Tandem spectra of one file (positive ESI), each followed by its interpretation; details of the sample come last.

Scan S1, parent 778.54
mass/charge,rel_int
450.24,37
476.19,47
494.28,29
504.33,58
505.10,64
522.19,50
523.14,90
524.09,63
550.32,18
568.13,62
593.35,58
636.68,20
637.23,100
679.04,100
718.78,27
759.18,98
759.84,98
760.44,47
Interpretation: Best ion formula, uncertain: C44H77NO8P+. RT = 17.3 min

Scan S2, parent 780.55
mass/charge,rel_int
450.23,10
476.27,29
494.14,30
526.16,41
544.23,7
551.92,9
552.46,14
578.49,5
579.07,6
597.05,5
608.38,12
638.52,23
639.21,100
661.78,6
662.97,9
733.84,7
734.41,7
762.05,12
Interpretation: Best ion formula, uncertain: C44H79NO8P+. This scan alone may not settle the call. RT = 18.3 min

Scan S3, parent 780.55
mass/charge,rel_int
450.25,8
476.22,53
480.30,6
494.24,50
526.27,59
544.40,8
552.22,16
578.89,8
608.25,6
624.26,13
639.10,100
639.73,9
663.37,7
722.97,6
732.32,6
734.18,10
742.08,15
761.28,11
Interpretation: Best ion formula, uncertain: C44H79NO8P+. This scan alone may not settle the call. RT = 18.3 min

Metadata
Sample origin: Homo sapiens
Preparation in this study: Lipid extraction from cultured fibroblasts; lipidomics by LC-MS.
Genotype: PEX3 knockdown
Material: fibroblast cells
Treatment: human cytomegalovirus infection
Dataset: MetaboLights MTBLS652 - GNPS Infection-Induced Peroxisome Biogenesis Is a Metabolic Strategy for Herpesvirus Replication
